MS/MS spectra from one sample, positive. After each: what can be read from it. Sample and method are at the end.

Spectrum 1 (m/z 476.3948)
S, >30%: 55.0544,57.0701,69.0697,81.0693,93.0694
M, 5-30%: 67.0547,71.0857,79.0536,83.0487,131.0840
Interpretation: [M+NH4]+ of C26H50O6; a weak lead is 2-[2-(2-octanoyloxyethoxy)ethoxy]ethyl dodecanoate, CCCCCCCCCCCC(=O)OCCOCCOCCOC(=O)CCCCCCC or something close to it. (p = 0.52). RT = 8.3 min.
Peak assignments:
  55.0544: C4H7+
  57.0701: C4H9+
  67.0547: C5H7+
  69.0697: C5H9+
  71.0857: C5H11+
  79.0536: C6H7+
  81.0693: C6H9+
  83.0487: C5H7O+
  93.0694: C7H9+

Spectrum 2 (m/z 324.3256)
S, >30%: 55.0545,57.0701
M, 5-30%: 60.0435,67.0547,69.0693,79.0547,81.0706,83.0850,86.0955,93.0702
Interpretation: Ion formula probably C21H42NO+. (p = 0.84). RT = 8.2 min.
Peak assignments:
  55.0545: C4H7+
  57.0701: C4H9+
  60.0435: C2H6NO+
  67.0547: C5H7+
  69.0693: C5H9+
  79.0547: C6H7+
  81.0706: C6H9+
  83.0850: C6H11+
  86.0955: C5H12N+
  93.0702: C7H9+

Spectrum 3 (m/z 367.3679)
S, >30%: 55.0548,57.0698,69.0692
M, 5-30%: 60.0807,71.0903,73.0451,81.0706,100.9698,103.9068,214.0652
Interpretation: Ion formula probably C23H47N2O+. (p = 0.68). RT = 8.2 min.
Peak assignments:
  55.0548: C4H7+
  57.0698: C4H9+
  60.0807: C3H10N+
  69.0692: C5H9+
  81.0706: C6H9+

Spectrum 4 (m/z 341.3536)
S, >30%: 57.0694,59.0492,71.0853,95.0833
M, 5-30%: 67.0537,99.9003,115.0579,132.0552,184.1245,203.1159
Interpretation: Ion C21H45N2O+, likely [M+H]+ of C21H44N2O; structure open. (p = 0.81). RT = 8.3 min.
Peak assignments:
  57.0694: C4H9+
  59.0492: C3H7O+
  67.0537: C5H7+
  71.0853: C5H11+
Ranked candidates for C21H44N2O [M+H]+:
  36% N-[3-(dimethylamino)propyl]hexadecanamide, CCCCCCCCCCCCCCCC(=O)NCCCN(C)C
  64% something else

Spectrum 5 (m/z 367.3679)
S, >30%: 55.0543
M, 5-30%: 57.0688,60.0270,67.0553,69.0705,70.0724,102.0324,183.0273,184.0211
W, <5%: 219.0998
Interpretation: Ion formula probably C23H47N2O+. (p = 0.64). RT = 8.2 min.
Peak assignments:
  55.0543: C4H7+
  69.0705: C5H9+

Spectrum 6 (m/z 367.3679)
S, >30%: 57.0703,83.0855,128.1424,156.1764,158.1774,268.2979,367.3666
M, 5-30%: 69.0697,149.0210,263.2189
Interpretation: Ion formula probably C23H47N2O+. This scan alone may not settle the call. (p = 0.88). RT = 8.3 min.
Peak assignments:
  57.0703: C4H9+
  69.0697: C5H9+
  83.0855: C6H11+
  128.1424: C8H18N+
  367.3666: C23H47N2O+ (precursor)
Ranked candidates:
  16% N-[3-(dimethylamino)propyl]octadec-9-enamide, CCCCCCCCC=CCCCCCCCC(=O)NCCCN(C)C as [M+H]+
  10% trimethyl-[2-[[(Z)-octadec-9-enoyl]amino]ethyl]azanium, CCCCCCCCC=CCCCCCCCC(=O)NCC[N+](C)(C)C as [M]+
  74% something else

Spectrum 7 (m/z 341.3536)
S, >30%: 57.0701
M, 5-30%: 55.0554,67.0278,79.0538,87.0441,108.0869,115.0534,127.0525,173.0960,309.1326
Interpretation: Ion formula probably C21H45N2O+. This scan alone may not settle the call. (p = 0.74). RT = 8.2 min.
Peak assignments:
  57.0701: C4H9+
  79.0538: C6H7+

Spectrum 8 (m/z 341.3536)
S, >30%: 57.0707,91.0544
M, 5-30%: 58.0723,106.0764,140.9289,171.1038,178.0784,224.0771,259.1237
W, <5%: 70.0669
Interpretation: Ion formula probably C21H45N2O+. This scan alone may not settle the call. (p = 0.74). RT = 8.2 min.
Peak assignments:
  57.0707: C4H9+
  91.0544: C7H7+

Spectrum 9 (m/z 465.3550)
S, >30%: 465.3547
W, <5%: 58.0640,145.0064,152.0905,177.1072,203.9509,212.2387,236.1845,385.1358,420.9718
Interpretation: The ion is C26H50NaO5+. This ion alone may not settle the call. RT = 8.3 min

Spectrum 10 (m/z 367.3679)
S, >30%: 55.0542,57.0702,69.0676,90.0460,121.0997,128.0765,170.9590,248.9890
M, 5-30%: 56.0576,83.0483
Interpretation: Ion formula probably C23H47N2O+. RT = 8.3 min

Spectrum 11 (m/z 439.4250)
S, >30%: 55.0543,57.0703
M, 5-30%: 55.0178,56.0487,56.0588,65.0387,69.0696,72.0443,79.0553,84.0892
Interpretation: Ranked ion formulas (unconfirmed): C27H55N2O2+ (score 0.23, explains 50%). By mass alone: 72.0443 C3H6NO+, 69.0696 C5H9+, 65.0387 C5H5+, 57.0703 C4H9+, 56.0487 C3H6N+, 55.0543 C4H7+, 55.0178 C3H3O+. RT = 8.2 min

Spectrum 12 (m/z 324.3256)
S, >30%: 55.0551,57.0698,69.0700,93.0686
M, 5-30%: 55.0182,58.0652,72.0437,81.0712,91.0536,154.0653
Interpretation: Ion formula probably C21H42NO+. (p = 0.81). RT = 8.2 min.
Peak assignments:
  55.0182: C3H3O+
  55.0551: C4H7+
  57.0698: C4H9+
  58.0652: C3H8N+
  69.0700: C5H9+
  72.0437: C3H6NO+
  91.0536: C7H7+

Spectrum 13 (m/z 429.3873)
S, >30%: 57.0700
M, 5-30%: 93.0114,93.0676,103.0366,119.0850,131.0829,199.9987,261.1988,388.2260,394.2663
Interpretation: Ranked ion formulas (unconfirmed): C25H53N2OS+ (score 0.30, explains 40%). By mass alone: 119.0850 C9H11+, 57.0700 C4H9+. RT = 8.3 min

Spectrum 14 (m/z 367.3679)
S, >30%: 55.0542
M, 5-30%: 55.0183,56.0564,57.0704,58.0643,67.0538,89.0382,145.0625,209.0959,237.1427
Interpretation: The ion is C23H47N2O+. This scan alone may not settle the call. (p = 0.90). RT = 8.3 min.
Peak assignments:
  55.0183: C3H3O+
  55.0542: C4H7+
  57.0704: C4H9+
  58.0643: C3H8N+
  67.0538: C5H7+
  89.0382: C7H5+

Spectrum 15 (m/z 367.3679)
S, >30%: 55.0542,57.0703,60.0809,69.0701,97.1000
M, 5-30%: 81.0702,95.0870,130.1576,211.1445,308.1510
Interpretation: Ion formula probably C23H47N2O+. (p = 0.68). RT = 8.3 min.
Peak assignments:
  55.0542: C4H7+
  57.0703: C4H9+
  60.0809: C3H10N+
  69.0701: C5H9+
  81.0702: C6H9+

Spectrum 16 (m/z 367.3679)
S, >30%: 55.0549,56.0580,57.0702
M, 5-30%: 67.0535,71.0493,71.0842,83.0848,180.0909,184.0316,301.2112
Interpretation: Ion C23H47N2O+, likely [M+H]+ of C23H46N2O; structure open. This scan alone may not settle the call. (p = 0.89). RT = 8.3 min.
Peak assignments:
  55.0549: C4H7+
  57.0702: C4H9+
  67.0535: C5H7+
  71.0493: C4H7O+
  83.0848: C6H11+

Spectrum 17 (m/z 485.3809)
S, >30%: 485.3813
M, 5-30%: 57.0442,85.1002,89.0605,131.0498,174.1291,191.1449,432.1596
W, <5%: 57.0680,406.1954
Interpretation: Ion formula probably C26H54NaO6+. This ion alone may not settle the call. RT = 8.2 min

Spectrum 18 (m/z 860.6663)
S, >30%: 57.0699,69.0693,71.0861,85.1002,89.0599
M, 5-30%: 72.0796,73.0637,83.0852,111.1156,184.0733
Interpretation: Ion C44H94NO14+, likely [M+NH4]+ of C44H90O14; structure open. (p = 0.72). RT = 8.4 min.
Peak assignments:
  57.0699: C4H9+
  69.0693: C5H9+
  71.0861: C5H11+
  83.0852: C6H11+
  85.1002: C6H13+
  89.0599: C4H9O2+
  184.0733: C9H12O4+•

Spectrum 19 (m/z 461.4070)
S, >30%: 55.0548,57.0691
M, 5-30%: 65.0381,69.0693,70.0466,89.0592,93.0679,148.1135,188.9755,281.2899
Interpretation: By mass alone: 89.0592 C4H9O2+, 69.0693 C5H9+, 65.0381 C5H5+, 57.0691 C4H9+, 55.0548 C4H7+. RT = 8.2 min

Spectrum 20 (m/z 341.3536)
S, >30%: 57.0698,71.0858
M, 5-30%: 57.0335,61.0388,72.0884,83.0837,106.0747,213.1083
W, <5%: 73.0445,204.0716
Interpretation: Ion formula probably C21H45N2O+. (p = 0.54). RT = 8.2 min.
Peak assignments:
  57.0335: C3H5O+
  57.0698: C4H9+
  71.0858: C5H11+

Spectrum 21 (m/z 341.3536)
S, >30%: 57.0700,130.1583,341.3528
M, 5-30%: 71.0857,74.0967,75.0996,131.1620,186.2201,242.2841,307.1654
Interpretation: Ion C21H45N2O+, likely [M+H]+ of C21H44N2O; structure open. This scan alone may not settle the call. (p = 0.73). RT = 8.2 min.
Peak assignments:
  57.0700: C4H9+
  71.0857: C5H11+
  74.0967: C4H12N+
  130.1583: C8H20N+
  242.2841: C16H36N+ loss of C5H9NO
  341.3528: C21H45N2O+ (precursor)

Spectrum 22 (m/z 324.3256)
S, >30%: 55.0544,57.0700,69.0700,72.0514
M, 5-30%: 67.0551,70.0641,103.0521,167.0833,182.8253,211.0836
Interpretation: Ion formula probably C21H42NO+. (p = 0.81). RT = 8.3 min.
Peak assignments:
  55.0544: C4H7+
  57.0700: C4H9+
  67.0551: C5H7+
  69.0700: C5H9+
  70.0641: C4H8N+

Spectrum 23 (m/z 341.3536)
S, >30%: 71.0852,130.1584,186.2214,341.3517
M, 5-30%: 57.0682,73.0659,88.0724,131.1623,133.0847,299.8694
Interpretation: Ion C21H45N2O+, likely [M+H]+ of C21H44N2O; structure open. This scan alone may not settle the call. (p = 0.75). RT = 8.3 min.
Peak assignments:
  71.0852: C5H11+
  130.1584: C8H20N+
  186.2214: C12H28N+
  341.3517: C21H45N2O+ (precursor)

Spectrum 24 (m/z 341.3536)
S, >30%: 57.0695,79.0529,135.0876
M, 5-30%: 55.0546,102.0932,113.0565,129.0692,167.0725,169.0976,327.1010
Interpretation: The ion is C21H45N2O+. This scan alone may not settle the call. RT = 8.3 min

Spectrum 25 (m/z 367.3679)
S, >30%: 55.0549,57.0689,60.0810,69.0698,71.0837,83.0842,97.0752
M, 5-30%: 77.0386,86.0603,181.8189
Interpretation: Ion C23H47N2O+, likely [M+H]+ of C23H46N2O; structure open. This scan alone may not settle the call. (p = 0.89). RT = 8.3 min.
Peak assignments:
  55.0549: C4H7+
  57.0689: C4H9+
  60.0810: C3H10N+
  69.0698: C5H9+
  77.0386: C6H5+
  86.0603: C4H8NO+
  97.0752: C5H9N2+

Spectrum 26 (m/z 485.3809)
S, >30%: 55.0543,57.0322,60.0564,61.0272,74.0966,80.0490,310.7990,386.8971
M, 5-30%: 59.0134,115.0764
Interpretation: Ion formula probably C26H54NaO6+. This ion alone may not settle the call. RT = 8.2 min

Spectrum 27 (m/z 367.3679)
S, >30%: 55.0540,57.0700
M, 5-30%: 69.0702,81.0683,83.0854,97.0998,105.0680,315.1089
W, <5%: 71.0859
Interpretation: Ion formula probably C23H47N2O+. (p = 0.68). RT = 8.2 min.
Peak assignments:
  55.0540: C4H7+
  57.0700: C4H9+
  69.0702: C5H9+
  71.0859: C5H11+
  83.0854: C6H11+

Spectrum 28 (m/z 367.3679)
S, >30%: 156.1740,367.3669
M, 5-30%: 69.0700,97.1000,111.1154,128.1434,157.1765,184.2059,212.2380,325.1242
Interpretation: Ion formula probably C23H47N2O+. (p = 0.83). RT = 8.3 min.
Peak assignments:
  69.0700: C5H9+
  128.1434: C8H18N+
  156.1740: C10H22N+
  184.2059: C12H26N+
  212.2380: C14H30N+
  367.3669: C23H47N2O+ (precursor)

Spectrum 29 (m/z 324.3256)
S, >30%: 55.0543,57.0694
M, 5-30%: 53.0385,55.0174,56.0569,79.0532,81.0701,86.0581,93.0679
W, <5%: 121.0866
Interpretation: The ion is C21H42NO+. This scan alone may not settle the call. (p = 0.97). RT = 8.2 min.
Peak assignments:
  53.0385: C4H5+
  55.0174: C3H3O+
  55.0543: C4H7+
  57.0694: C4H9+
  79.0532: C6H7+
  81.0701: C6H9+

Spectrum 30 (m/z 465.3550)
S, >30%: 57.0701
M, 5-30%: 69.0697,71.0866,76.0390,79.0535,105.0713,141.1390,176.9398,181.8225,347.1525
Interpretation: Ion C26H50NaO5+, likely [M+Na]+ of C26H50O5; structure open. This ion alone may not settle the call. (p = 0.89). RT = 8.3 min.
Peak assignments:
  57.0701: C4H9+
  69.0697: C5H9+
  79.0535: C6H7+

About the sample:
Species: Tunicata
MS platform: 6545 Q-TOF LC/MS
Preparation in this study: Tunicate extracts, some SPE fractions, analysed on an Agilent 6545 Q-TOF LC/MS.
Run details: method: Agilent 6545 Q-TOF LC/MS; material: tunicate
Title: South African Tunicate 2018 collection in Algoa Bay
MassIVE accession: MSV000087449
